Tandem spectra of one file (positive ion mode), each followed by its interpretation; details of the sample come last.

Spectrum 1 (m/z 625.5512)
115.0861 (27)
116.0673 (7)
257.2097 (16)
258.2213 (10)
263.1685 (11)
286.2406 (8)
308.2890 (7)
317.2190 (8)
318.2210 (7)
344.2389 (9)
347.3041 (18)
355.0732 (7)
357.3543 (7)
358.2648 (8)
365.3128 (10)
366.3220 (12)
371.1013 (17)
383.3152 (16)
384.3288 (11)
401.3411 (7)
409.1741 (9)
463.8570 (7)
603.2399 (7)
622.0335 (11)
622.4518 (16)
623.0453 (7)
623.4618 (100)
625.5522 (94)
The ion is C37H73N2O5+. A better scan would help confirm this. Elutes at 12.3 min.

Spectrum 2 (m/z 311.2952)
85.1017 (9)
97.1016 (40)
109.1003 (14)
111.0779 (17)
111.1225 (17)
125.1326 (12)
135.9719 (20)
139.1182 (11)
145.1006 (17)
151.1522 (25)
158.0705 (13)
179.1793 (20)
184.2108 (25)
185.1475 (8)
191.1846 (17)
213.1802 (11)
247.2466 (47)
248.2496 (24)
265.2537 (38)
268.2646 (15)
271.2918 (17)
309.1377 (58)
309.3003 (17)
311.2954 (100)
Tentative composition C20H39O2+. Possibly formed in the source. Elutes at 12.3 min.

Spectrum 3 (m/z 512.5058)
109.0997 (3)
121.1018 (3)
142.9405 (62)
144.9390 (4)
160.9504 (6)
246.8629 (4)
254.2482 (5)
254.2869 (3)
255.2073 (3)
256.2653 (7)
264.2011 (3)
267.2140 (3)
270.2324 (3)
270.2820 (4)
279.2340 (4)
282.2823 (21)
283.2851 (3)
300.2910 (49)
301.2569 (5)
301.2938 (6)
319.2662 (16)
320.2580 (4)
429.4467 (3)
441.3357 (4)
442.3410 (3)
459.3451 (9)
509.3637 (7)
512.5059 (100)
Tentative composition C32H66NO3+. A better scan would help confirm this. Elutes at 12.3 min.

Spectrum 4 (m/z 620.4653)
95.0842 (5) "C7H11+"
155.0093 (3)
183.1760 (4)
219.1999 (3)
226.2191 (5) "C14H28NO+"
257.2122 (100) "C15H29O3+"
258.2193 (16)
266.2862 (7) "C18H36N+"
271.2301 (6) "C16H31O3+"
277.2209 (3)
279.2687 (6) "C19H35O+"
285.2469 (3)
305.2542 (3)
316.2037 (4) "C16H31NO3P+"
344.2328 (3)
350.2552 (3)
364.2634 (37) "C18H39NO4P+"
365.2674 (8)
380.2234 (8) "C17H35NO6P+"
479.4489 (30) "C31H59O3+"
480.4566 (6)
585.4870 (3)
601.4865 (3)
617.4102 (5)
617.4727 (10)
617.5227 (4)
618.5016 (7)
620.4648 (47) "precursor"
Tentatively the lipid PE O-28:1 (C33H66NO7P, [M+H]+). Estimated probability 0.54. Elutes at 12.3 min.

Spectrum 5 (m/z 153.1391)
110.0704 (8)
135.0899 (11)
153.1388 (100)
Tentative composition C9H17N2+. A better scan would help confirm this. Elutes at 12.3 min.

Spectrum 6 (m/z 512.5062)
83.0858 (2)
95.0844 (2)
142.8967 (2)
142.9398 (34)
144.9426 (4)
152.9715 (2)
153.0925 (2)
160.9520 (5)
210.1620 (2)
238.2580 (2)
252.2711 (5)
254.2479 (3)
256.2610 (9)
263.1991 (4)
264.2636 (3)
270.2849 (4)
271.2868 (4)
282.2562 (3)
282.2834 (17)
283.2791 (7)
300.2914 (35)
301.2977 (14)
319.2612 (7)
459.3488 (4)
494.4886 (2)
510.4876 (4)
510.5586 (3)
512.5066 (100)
Tentative composition C32H66NO3+. A better scan would help confirm this. Elutes at 12.3 min.

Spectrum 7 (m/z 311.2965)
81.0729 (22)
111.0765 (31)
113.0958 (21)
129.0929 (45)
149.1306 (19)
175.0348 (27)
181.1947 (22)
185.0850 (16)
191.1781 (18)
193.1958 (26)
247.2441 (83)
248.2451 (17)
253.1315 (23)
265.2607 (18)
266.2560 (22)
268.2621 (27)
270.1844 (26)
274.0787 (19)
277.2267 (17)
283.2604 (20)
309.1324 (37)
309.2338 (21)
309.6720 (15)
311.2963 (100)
The ion is C20H39O2+. A better scan would help confirm this. Elutes at 12.3 min.

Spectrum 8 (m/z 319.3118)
93.0706 (5) "C7H9+"
95.0846 (4) "C7H11+"
122.0827 (5)
123.0922 (11) "C7H11N2+"
124.0968 (6)
136.1001 (3)
178.0741 (4)
219.1741 (3)
303.2863 (4)
304.2893 (3)
319.3109 (100) "precursor"
Tentative composition C21H39N2+. Estimated probability 0.71. Elutes at 12.3 min.
Possible structures for C21H38N2 [M+H]+ (probability): C=CC=CN=CN(C=C)C(C)(CCCCCC)CCCCCC (17%); 4-methyl-1-N,3-N-bis(5-methylhexan-2-yl)benzene-1,3-diamine, Cc1ccc(NC(C)CCC(C)C)cc1NC(C)CCC(C)C (5%); C=CC=NC=CN(C=C)C(C)(CCCCCC)CCCCCC (4%); none of these (74%)

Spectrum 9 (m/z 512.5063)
85.1019 (2) "C6H13+"
135.1219 (2)
142.9394 (48)
144.9376 (3)
153.0938 (2)
250.2558 (2) "C17H32N+"
256.2672 (8) "C16H34NO+"
268.2650 (3) "C17H34NO+"
270.2796 (8) "C17H36NO+"
271.2853 (3)
272.2679 (2)
279.2330 (3) "C18H31O2+"
282.2813 (16) "C18H36NO+"
283.2880 (10)
286.2716 (2)
300.2913 (41) "C18H38NO2+"
301.3006 (3)
319.2516 (4)
319.2820 (2)
320.2720 (2)
325.1553 (2)
429.9292 (2)
459.3447 (4)
478.1313 (3)
509.3536 (2)
510.3683 (3)
510.5577 (3)
512.5066 (100) "precursor"
Tentative composition C32H66NO3+. A better scan would help confirm this. Estimated probability 0.79. Elutes at 12.4 min.

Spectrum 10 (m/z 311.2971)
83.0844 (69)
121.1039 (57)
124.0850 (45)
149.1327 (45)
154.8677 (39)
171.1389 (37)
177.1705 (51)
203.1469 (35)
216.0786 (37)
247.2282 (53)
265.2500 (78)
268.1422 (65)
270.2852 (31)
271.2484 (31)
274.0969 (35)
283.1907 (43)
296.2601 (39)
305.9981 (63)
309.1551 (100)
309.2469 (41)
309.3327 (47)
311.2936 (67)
Tentative composition C20H39O2+. Some main peaks are unassigned, so the spectrum may be mixed. Elutes at 12.4 min.

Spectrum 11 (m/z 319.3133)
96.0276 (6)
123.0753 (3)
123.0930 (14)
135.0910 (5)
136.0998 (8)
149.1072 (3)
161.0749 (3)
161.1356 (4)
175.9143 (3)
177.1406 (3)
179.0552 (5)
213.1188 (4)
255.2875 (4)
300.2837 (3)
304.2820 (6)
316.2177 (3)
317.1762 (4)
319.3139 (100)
Tentative composition C21H39N2+. A better scan would help confirm this. Elutes at 12.4 min.

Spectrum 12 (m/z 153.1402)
125.1086 (6) "C7H13N2+"
150.0069 (6)
153.1402 (100) "precursor"
Tentative composition C9H17N2+. A better scan would help confirm this. Estimated probability 0.87. Elutes at 12.4 min.

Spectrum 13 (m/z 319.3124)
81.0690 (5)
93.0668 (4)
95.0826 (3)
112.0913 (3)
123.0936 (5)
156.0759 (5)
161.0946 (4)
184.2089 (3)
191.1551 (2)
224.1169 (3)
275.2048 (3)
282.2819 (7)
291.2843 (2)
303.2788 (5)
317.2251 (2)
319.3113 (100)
Tentative composition C21H39N2+. A better scan would help confirm this. Elutes at 12.4 min.

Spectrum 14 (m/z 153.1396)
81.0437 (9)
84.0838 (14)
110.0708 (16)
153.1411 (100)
Tentative composition C9H17N2+. A better scan would help confirm this. Elutes at 12.4 min.

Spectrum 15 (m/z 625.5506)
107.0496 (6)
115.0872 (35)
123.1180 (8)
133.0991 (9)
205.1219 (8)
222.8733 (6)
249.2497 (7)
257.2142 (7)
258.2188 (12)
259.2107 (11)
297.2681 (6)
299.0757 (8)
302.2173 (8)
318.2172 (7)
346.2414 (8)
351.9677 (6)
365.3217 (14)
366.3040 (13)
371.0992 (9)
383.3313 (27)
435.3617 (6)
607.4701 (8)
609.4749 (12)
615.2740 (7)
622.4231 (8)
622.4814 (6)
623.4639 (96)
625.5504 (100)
The ion is C37H73N2O5+. A better scan would help confirm this. Elutes at 12.4 min.

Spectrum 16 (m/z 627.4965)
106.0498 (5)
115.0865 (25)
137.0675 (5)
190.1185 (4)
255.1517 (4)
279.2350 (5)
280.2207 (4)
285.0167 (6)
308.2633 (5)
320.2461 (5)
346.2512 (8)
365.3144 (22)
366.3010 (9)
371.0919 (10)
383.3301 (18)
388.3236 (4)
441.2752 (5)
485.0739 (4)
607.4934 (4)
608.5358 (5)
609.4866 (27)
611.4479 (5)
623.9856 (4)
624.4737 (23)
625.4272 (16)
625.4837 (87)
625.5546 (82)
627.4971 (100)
Tentative composition C40H67O5+. A better scan would help confirm this. Elutes at 12.4 min.

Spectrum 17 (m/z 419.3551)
111.0430 (3)
125.0577 (7)
141.0571 (8)
153.0560 (97) "C8H9O3+"
154.0581 (13)
155.0632 (2)
155.1756 (1)
171.1346 (2)
187.1121 (1)
279.1975 (3)
379.2597 (3)
412.0250 (2)
417.1888 (3)
417.3822 (1)
417.4153 (2)
419.3548 (100) "precursor"
Tentative composition C27H47O3+. A better scan would help confirm this. Estimated probability 0.79. Elutes at 12.5 min.

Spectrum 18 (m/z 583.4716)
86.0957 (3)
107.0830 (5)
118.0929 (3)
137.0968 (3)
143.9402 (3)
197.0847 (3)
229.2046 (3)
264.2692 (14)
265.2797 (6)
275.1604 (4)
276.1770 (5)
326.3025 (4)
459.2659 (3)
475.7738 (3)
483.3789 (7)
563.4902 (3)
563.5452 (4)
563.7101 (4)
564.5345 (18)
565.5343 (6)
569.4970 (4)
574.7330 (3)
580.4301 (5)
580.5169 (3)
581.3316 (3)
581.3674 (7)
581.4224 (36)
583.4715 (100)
Tentative composition C36H64NaO4+. This ion alone may not settle the call. Elutes at 12.5 min.

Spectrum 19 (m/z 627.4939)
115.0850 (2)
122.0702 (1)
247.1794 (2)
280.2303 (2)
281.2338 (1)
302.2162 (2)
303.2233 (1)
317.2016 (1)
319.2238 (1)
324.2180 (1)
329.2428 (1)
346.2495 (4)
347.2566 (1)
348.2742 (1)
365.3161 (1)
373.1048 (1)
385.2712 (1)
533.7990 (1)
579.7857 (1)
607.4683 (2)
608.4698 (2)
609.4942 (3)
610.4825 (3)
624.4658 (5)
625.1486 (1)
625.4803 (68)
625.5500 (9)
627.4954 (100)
Tentative composition C40H65O5+. What was isolated is the M+2 isotope of that ion. Estimated probability 0.57. Elutes at 12.5 min.

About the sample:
Organism: Mus musculus
Mass spectrometer: maXis
Preparation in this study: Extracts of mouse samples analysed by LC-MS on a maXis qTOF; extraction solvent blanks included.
Model: MUP-uPA
Genotype: Rag1 knockout
Dataset: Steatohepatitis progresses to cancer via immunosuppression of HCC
Tags: HCC, NAFLD, NASH
MassIVE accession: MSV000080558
